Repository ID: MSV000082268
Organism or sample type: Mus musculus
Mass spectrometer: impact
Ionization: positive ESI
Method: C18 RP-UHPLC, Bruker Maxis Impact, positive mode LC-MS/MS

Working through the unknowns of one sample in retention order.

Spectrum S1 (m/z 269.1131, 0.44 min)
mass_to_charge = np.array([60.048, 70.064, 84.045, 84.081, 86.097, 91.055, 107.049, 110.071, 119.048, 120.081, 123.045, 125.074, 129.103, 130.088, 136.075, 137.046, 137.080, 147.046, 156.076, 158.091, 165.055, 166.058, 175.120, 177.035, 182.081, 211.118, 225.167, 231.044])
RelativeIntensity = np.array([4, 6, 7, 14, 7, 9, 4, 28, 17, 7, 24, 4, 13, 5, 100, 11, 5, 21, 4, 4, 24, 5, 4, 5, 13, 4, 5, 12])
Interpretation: [M+H]+ of C12H16N2O5; a weak lead is Ser-Tyr, NC(CO)C(=O)NC(Cc1ccc(O)cc1)C(=O)O or something close to it. Likely class: Carboxylic acids and derivatives. Estimated probability 0.57.
Peak assignments: 182.081: C9H12NO3+ (loss of C3H5NO2); 165.055: C9H9O3+; 147.046: C9H7O2+; 137.046: C4H9O5+; 136.075: C8H10NO+; 130.088: C6H12NO2+; 123.045: C7H7O2+; 119.048: C8H7O+; 107.049: C7H7O+; 91.055: C7H7+; 86.097: C5H12N+; 84.081: C5H10N+; 84.045: C4H6NO+; 70.064: C4H8N+
Possible structures for C12H16N2O5 [M+H]+ (probability): Ser-Tyr, NC(CO)C(=O)NC(Cc1ccc(O)cc1)C(=O)O, p=57%; Tyrosyl-Serine, NC(Cc1ccc(O)cc1)C(=O)NC(CO)C(=O)O, p=4%; none of these, p=39%

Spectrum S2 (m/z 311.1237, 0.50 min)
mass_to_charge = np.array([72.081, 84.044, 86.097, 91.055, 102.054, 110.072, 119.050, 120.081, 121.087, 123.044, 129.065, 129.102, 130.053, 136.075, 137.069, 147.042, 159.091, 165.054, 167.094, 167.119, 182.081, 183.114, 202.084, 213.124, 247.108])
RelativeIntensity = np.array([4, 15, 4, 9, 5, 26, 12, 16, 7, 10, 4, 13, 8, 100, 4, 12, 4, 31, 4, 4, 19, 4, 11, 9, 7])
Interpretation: [M+H]+ of C14H18N2O6, probably Glutamyltyrosine, NC(CCC(=O)NC(Cc1ccc(O)cc1)C(=O)O)C(=O)O. Likely class: Carboxylic acids and derivatives. Estimated probability 0.84.
Peak assignments: 247.108: C13H15N2O3+ (loss of CH2O2 + H2O); 213.124: C10H17N2O3+ (loss of C4H2O3); 183.114: C9H15N2O2+; 182.081: C9H12NO3+ (piece *NC(Cc1ccc(O)cc1)C(=O)O); 165.054: C9H9O3+ (piece *C(Cc1ccc(O)cc1)C(=O)O); 136.075: C8H10NO+ tyrosine immonium; 123.044: C7H7O2+; 119.050: C8H7O+; 102.054: C4H8NO2+ (piece *CCC(N)C(=O)O); 91.055: C7H7+ benzyl/tropylium; 86.097: C5H12N+; 84.044: C4H6NO+
Possible structures for C14H18N2O6 [M+H]+ (probability): Glutamyltyrosine, NC(CCC(=O)NC(Cc1ccc(O)cc1)C(=O)O)C(=O)O, p=84%; none of these, p=16%

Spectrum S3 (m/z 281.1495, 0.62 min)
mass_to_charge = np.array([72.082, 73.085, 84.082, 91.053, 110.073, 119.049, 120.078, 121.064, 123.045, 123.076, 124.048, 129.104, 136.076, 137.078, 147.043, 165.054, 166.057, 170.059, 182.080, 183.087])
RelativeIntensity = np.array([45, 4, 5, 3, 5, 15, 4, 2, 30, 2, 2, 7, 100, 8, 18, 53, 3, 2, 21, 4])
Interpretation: C14H21N2O4+; most likely C14H20N2O4 as [M+H]+. No structure assigned. Likely class: Carboxylic acids and derivatives. Estimated probability 0.99.
Peak assignments: 182.080: C9H12NO3+ (loss of C5H9NO); 165.054: C9H9O3+; 147.043: C9H7O2+; 136.076: C8H10NO+; 123.045: C7H7O2+; 119.049: C8H7O+; 84.082: C5H10N+; 72.082: C4H10N+
Possible structures for C14H20N2O4 [M+H]+ (probability): Val-Tyr, CC(C)C(N)C(=O)NC(Cc1ccc(O)cc1)C(=O)O, p=30%; CCCC(N)C(=O)NC(Cc1ccc(O)cc1)C(=O)O, p=4%; none of these, p=66%

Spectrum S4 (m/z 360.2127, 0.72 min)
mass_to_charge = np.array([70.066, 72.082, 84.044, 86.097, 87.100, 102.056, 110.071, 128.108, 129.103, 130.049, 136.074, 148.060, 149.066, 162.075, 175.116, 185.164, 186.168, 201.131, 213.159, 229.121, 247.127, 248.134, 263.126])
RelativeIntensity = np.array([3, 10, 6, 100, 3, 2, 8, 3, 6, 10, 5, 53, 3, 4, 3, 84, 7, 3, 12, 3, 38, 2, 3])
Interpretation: [M+H]+ of C16H29N3O6; a weak lead is Ile-Val-Glu, CCC(C)C(N)C(=O)NC(C(=O)NC(CCC(=O)O)C(=O)O)C(C)C or something close to it. Estimated probability 0.51.
Peak assignments: 247.127: C10H19N2O5+; 213.159: C11H21N2O2+; 185.164: C10H21N2O+; 148.060: C5H10NO4+; 130.049: C5H8NO3+; 110.071: C5H8N3+; 86.097: C5H12N+; 84.044: C4H6NO+; 72.082: C4H10N+
Possible structures for C16H29N3O6 [M+H]+ (probability): Leu-Val-Glu, CC(C)CC(N)C(=O)NC(C(=O)NC(CCC(=O)O)C(=O)O)C(C)C, p=18%; Ile-Val-Glu, CCC(C)C(N)C(=O)NC(C(=O)NC(CCC(=O)O)C(=O)O)C(C)C, p=9%; Val-Leu-Glu, CC(C)CC(NC(=O)C(N)C(C)C)C(=O)NC(CCC(=O)O)C(=O)O, p=4%; none of these, p=69%

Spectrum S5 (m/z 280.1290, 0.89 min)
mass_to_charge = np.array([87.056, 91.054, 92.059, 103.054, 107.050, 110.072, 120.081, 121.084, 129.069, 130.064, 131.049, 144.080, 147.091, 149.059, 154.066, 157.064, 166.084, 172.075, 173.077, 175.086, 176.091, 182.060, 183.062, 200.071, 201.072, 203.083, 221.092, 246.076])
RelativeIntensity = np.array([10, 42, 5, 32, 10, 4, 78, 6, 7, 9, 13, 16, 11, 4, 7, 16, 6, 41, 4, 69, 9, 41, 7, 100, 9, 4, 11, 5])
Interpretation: Likely asparaginyl-phenylalanine, NC(=O)CC(N)C(=O)NC(Cc1ccccc1)C(=O)O or a close isomer (C13H17N3O4, [M+H]+). Estimated probability 0.80.
Peak assignments: 221.092: C11H13N2O3+ (loss of C2H5NO); 200.071: C12H10NO2+ (loss of CH8N2O2); 182.060: C12H8NO+ (loss of CH10N2O3); 175.086: C10H11N2O+; 172.075: C11H10NO+; 166.084: C4H12N3O4+; 157.064: C11H9O+; 154.066: C11H8N+; 149.059: C9H9O2+; 147.091: C9H11N2+; 144.080: C10H10N+; 131.049: C9H7O+; 130.064: C9H8N+; 129.069: C10H9+; 107.050: C7H7O+; 103.054: C8H7+; 91.054: C7H7+; 87.056: C3H7N2O+
Possible structures for C13H17N3O4 [M+H]+ (probability): asparaginyl-phenylalanine, NC(=O)CC(N)C(=O)NC(Cc1ccccc1)C(=O)O, p=80%; none of these, p=20%

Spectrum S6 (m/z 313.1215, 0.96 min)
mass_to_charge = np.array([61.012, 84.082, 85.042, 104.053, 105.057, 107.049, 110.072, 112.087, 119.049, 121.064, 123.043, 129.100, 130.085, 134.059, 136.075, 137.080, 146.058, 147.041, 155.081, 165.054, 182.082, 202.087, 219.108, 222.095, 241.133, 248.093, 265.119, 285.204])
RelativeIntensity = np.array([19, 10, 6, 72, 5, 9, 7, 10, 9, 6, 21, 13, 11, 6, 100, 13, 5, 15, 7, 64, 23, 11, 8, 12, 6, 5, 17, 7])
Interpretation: Likely Methionyl-tyrosine, CSCCC(N)C(=O)NC(Cc1ccc(O)cc1)C(=O)O or a close isomer (C14H20N2O4S, [M+H]+). Likely class: Carboxylic acids and derivatives. Estimated probability 0.76.
Peak assignments: 265.119: C13H17N2O4+ (loss of CH4S); 222.095: C12H16NOS+ (loss of C2H5NO3); 202.087: C12H12NO2+; 182.082: C9H12NO3+; 165.054: C9H9O3+; 155.081: C7H11N2O2+; 147.041: C4H7N2O4+; 136.075: C8H10NO+; 134.059: C8H8NO+; 130.085: C6H12NO2+; 123.043: C7H7O2+; 121.064: C8H9O+; 119.049: C8H7O+; 107.049: C7H7O+; 104.053: C4H10NS+; 85.042: C3H5N2O+; 84.082: C5H10N+; 61.012: C2H5S+
Possible structures for C14H20N2O4S [M+H]+ (probability): Methionyl-tyrosine, CSCCC(N)C(=O)NC(Cc1ccc(O)cc1)C(=O)O, p=76%; none of these, p=24%

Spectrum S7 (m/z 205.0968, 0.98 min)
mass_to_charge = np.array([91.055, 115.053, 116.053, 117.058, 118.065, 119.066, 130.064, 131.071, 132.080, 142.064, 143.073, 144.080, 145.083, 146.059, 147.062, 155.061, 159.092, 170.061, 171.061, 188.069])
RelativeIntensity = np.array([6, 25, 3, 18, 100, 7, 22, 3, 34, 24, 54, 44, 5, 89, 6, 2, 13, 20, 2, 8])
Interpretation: [M+H]+ of C11H12N2O2, probably Tryptophan, NC(Cc1c[nH]c2ccccc12)C(=O)O. Likely class: Indoles and derivatives. Estimated probability 0.72.
Peak assignments: 188.069: C11H10NO2+ (loss of NH3); 170.061: C11H8NO+ (loss of H2O + NH3); 159.092: C10H11N2+ tryptophan immonium; 146.059: C9H8NO+ (loss of C2H5NO); 144.080: C10H10N+ (loss of CH3NO2); 142.064: C10H8N+ (loss of CH5NO2); 132.080: C9H10N+ (piece *Cc1c[nH]c2ccccc12); 130.064: C9H8N+ indolylmethyl (quinolinium); 118.065: C8H8N+ (piece *c1c[nH]c2ccccc12); 115.053: C9H7+ (loss of C2H6N2O2); 91.055: C7H7+
Possible structures for C11H12N2O2 [M+H]+ (probability): Tryptophan, NC(Cc1c[nH]c2ccccc12)C(=O)O, p=72%; none of these, p=28%

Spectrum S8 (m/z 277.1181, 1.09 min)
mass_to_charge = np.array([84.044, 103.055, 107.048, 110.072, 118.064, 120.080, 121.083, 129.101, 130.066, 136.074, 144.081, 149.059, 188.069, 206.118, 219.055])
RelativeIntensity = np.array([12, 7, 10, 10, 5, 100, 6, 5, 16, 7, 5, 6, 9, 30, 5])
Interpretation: C14H17N2O4+; most likely C14H16N2O4 as [M+H]+. No structure assigned. Likely class: Carboxylic acids and derivatives. Estimated probability 0.71.
Peak assignments: 206.118: C12H16NO2+ (loss of C2HNO2); 188.069: C11H10NO2+ (loss of C3H7NO2); 149.059: C9H9O2+; 144.081: C10H10N+; 136.074: C8H10NO+; 130.066: C9H8N+; 118.064: C8H8N+; 107.048: C7H7O+; 103.055: C8H7+; 84.044: C4H6NO+

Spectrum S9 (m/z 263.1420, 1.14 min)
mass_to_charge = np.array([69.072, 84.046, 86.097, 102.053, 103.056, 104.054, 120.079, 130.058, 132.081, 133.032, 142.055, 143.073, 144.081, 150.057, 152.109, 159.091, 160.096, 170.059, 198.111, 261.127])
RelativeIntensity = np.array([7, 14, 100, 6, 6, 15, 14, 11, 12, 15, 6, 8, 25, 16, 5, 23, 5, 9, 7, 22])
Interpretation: [M+H]+ of C11H22N2O3S; a weak lead is Leu-met, CSCCC(NC(=O)C(N)CC(C)C)C(=O)O or something close to it. Likely class: Carboxylic acids and derivatives. Estimated probability 0.53.
Peak assignments: 198.111: C10H16NO3+ (loss of CH7NS); 159.091: C10H11N2+; 152.109: C9H14NO+; 150.057: C5H12NO2S+; 144.081: C10H10N+; 133.032: C5H9O2S+; 132.081: C9H10N+; 104.054: C4H10NS+; 86.097: C5H12N+; 84.046: C4H6NO+

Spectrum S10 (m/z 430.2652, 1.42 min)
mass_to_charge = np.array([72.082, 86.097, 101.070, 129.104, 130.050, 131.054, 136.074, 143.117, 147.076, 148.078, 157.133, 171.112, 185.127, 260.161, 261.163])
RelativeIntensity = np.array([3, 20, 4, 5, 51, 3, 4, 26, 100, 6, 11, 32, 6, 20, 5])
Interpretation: C19H36N5O6+; most likely C19H35N5O6 as [M+H]+. No structure assigned. Likely class: Polypeptides. A better scan would help confirm this. Estimated probability 0.93.
Peak assignments: 260.161: C11H22N3O4+; 157.133: C8H17N2O+; 147.076: C5H11N2O3+; 130.050: C5H8NO3+; 101.070: C4H9N2O+; 86.097: C5H12N+
Possible structures for C19H35N5O6 [M+H]+ (probability): CC(C)CC(NC(=O)C(NC(=O)C(C)N)C(C)C)C(=O)NC(CCC(N)=O)C(=O)O (in silico), p=8%; CCC(C)C(NC(=O)C(NC(=O)C(C)N)C(C)C)C(=O)NC(CCC(N)=O)C(=O)O (in silico), p=3%; none of these, p=89%

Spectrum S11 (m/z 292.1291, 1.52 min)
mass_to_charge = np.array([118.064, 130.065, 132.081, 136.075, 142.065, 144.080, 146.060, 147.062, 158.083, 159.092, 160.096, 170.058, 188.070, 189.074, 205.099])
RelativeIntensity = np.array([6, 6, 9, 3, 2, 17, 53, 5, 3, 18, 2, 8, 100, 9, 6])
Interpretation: [M+H]+ of C14H17N3O4; a weak lead is NC(CO)C(=O)NC(Cc1c[nH]c2ccccc12)C(=O)O or something close to it. Likely class: Carboxylic acids and derivatives. Estimated probability 0.68.
Peak assignments: 205.099: C11H13N2O2+ (loss of C3H5NO2); 188.070: C11H10NO2+; 159.092: C10H11N2+; 146.060: C9H8NO+; 144.080: C10H10N+; 132.081: C9H10N+; 130.065: C9H8N+; 118.064: C8H8N+
Possible structures for C14H17N3O4 [M+H]+ (probability): NC(CO)C(=O)NC(Cc1c[nH]c2ccccc12)C(=O)O, p=68%; none of these, p=32%

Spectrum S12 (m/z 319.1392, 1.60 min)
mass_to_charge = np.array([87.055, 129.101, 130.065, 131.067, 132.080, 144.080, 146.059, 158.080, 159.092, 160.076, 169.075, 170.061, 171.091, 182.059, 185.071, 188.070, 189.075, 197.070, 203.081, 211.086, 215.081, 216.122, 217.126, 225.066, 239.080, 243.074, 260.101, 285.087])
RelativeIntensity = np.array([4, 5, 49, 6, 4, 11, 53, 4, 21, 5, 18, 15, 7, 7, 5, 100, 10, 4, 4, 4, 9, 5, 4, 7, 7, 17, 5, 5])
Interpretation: [M+H]+ of C15H18N4O4; a weak lead is Asn-Trp, NC(=O)CC(N)C(=O)NC(Cc1c[nH]c2ccccc12)C(=O)O or something close to it. Likely class: Carboxylic acids and derivatives. A better scan would help confirm this. Estimated probability 0.69.
Peak assignments: 260.101: C13H14N3O3+ (loss of C2H5NO); 225.066: C13H9N2O2+ (loss of C2H10N2O2); 215.081: C12H11N2O2+; 211.086: C13H11N2O+; 188.070: C11H10NO2+; 185.071: C11H9N2O+; 171.091: C11H11N2+; 170.061: C11H8NO+; 169.075: C11H9N2+; 160.076: C10H10NO+; 159.092: C10H11N2+; 144.080: C10H10N+; 132.080: C9H10N+; 130.065: C9H8N+
Possible structures for C15H18N4O4 [M+H]+ (probability): Asn-Trp, NC(=O)CC(N)C(=O)NC(Cc1c[nH]c2ccccc12)C(=O)O, p=69%; none of these, p=31%

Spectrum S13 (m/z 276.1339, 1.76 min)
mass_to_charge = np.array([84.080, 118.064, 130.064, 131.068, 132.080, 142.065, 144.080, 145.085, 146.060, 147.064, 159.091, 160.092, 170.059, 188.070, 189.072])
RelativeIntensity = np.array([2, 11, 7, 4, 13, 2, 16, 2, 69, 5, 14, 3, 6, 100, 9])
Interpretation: Likely Alanyl-tryptophan, CC(N)C(=O)NC(Cc1c[nH]c2ccccc12)C(=O)O or a close isomer (C14H17N3O3, [M+H]+). Likely class: Carboxylic acids and derivatives. Estimated probability 0.71.
Peak assignments: 188.070: C11H10NO2+ (loss of C3H8N2O); 170.059: C11H8NO+; 159.091: C10H11N2+; 146.060: C9H8NO+; 144.080: C10H10N+; 132.080: C9H10N+; 130.064: C9H8N+; 118.064: C8H8N+
Possible structures for C14H17N3O3 [M+H]+ (probability): Alanyl-tryptophan, CC(N)C(=O)NC(Cc1c[nH]c2ccccc12)C(=O)O, p=71%; none of these, p=29%

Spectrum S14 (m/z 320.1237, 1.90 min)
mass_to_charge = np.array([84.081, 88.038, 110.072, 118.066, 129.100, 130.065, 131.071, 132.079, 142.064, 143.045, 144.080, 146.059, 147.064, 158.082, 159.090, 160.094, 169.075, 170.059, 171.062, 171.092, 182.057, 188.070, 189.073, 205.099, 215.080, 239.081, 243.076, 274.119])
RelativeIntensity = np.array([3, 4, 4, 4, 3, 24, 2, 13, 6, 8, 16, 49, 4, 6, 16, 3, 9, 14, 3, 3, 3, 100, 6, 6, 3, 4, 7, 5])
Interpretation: [M+H]+ of C15H17N3O5; a weak lead is aspartyltryptophan, NC(CC(=O)O)C(=O)NC(Cc1c[nH]c2ccccc12)C(=O)O or something close to it. Likely class: Carboxylic acids and derivatives. Estimated probability 0.61.
Peak assignments: 274.119: C14H16N3O3+ (loss of CH2O2); 243.076: C13H11N2O3+ (loss of C2H7NO2); 205.099: C11H13N2O2+; 188.070: C11H10NO2+; 170.059: C11H8NO+; 169.075: C11H9N2+; 159.090: C10H11N2+; 158.082: C7H12NO3+; 146.059: C9H8NO+; 144.080: C10H10N+; 143.045: C5H7N2O3+; 142.064: C10H8N+; 130.065: C9H8N+
Possible structures for C15H17N3O5 [M+H]+ (probability): aspartyltryptophan, NC(CC(=O)O)C(=O)NC(Cc1c[nH]c2ccccc12)C(=O)O, p=61%; NC(CC(=O)NC(Cc1c[nH]c2ccccc12)C(=O)O)C(=O)O, p=4%; none of these, p=35%

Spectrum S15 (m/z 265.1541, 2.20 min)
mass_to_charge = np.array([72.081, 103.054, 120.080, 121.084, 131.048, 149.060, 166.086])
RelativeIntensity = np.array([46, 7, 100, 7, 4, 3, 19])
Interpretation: C14H21N2O3+; most likely C14H20N2O3 as [M+H]+. No structure assigned. Likely class: Carboxylic acids and derivatives. Estimated probability 1.00.
Peak assignments: 166.086: C9H12NO2+ (loss of C5H9NO); 103.054: C8H7+; 72.081: C4H10N+
Possible structures for C14H20N2O3 [M+H]+ (probability): Valylphenylalanine, CC(C)C(N)C(=O)NC(Cc1ccccc1)C(=O)O, p=10%; none of these, p=90%

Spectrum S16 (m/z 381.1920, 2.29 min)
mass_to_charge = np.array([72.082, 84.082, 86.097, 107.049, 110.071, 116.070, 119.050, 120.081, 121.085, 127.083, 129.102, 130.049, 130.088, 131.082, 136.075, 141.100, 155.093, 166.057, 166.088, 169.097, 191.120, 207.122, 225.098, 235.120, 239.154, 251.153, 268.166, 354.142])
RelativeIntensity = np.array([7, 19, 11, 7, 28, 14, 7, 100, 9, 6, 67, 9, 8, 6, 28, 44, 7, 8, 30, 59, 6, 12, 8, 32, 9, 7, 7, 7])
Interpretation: Best ion formula, uncertain: C16H25N6O5+. Another ion of the same compound would help confirm this. Estimated probability 0.59.
Peak assignments: 268.166: C13H22N3O3+; 251.153: C12H19N4O2+; 235.120: C11H15N4O2+; 225.098: C9H13N4O3+; 191.120: C11H15N2O+; 169.097: C8H13N2O2+; 166.088: C9H12NO2+; 155.093: C6H11N4O+; 136.075: C8H10NO+; 131.082: C5H11N2O2+; 130.088: C6H12NO2+; 130.049: C5H8NO3+; 119.050: C8H7O+; 116.070: C5H10NO2+; 110.071: C5H8N3+; 107.049: C7H7O+; 86.097: C5H12N+; 84.082: C5H10N+; 72.082: C4H10N+

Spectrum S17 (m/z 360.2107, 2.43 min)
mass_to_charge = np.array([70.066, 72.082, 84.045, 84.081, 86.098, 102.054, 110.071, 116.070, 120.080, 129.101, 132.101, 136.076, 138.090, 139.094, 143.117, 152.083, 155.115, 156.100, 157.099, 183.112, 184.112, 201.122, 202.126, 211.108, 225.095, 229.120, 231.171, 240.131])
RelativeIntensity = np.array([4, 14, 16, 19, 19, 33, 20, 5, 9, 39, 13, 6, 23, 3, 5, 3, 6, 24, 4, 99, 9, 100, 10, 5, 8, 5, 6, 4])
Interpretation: Best ion formula, uncertain: C16H30N3O6+. A better scan would help confirm this. Estimated probability 0.60.
Peak assignments: 231.171: C11H23N2O3+; 229.120: C10H17N2O4+; 211.108: C10H15N2O3+; 201.122: C9H17N2O3+; 184.112: C13H14N+; 183.112: C9H15N2O2+; 156.100: C8H14NO2+; 143.117: C7H15N2O+; 138.090: C8H12NO+; 136.076: C8H10NO+; 132.101: C6H14NO2+; 116.070: C5H10NO2+; 110.071: C5H8N3+; 102.054: C4H8NO2+; 86.098: C5H12N+; 84.081: C5H10N+; 84.045: C4H6NO+; 72.082: C4H10N+; 70.066: C4H8N+

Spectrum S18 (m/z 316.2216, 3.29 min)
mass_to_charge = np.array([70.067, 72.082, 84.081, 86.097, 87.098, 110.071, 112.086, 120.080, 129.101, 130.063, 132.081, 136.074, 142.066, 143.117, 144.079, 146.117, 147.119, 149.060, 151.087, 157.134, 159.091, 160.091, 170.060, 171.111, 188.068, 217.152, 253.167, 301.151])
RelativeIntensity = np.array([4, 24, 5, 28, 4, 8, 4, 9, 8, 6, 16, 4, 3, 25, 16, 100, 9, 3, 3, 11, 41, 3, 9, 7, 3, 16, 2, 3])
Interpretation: Best ion formula, uncertain: C15H30N3O4+. A better scan would help confirm this. Estimated probability 0.57.
Peak assignments: 170.060: C11H8NO+; 159.091: C10H11N2+; 157.134: C8H17N2O+; 146.117: C7H16NO2+; 143.117: C7H15N2O+; 136.074: C8H10NO+; 132.081: C9H10N+; 110.071: C5H8N3+; 86.097: C5H12N+; 84.081: C5H10N+; 72.082: C4H10N+

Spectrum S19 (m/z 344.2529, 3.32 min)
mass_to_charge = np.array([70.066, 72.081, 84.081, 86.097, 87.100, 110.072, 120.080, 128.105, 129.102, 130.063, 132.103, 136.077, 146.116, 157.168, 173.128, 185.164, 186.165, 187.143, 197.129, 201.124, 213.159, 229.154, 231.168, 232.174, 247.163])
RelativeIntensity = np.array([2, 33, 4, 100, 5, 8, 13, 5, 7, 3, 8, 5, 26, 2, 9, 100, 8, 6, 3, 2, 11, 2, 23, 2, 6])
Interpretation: C17H34N3O4+; most likely C17H33N3O4 as [M+H]+. No structure assigned. Estimated probability 0.88.
Peak assignments: 231.168: C11H23N2O3+; 213.159: C11H21N2O2+; 187.143: C9H19N2O2+; 185.164: C10H21N2O+; 173.128: C8H17N2O2+; 146.116: C7H16NO2+; 136.077: C8H10NO+; 132.103: C6H14NO2+; 128.105: C7H14NO+; 110.072: C5H8N3+; 86.097: C5H12N+; 84.081: C5H10N+; 72.081: C4H10N+
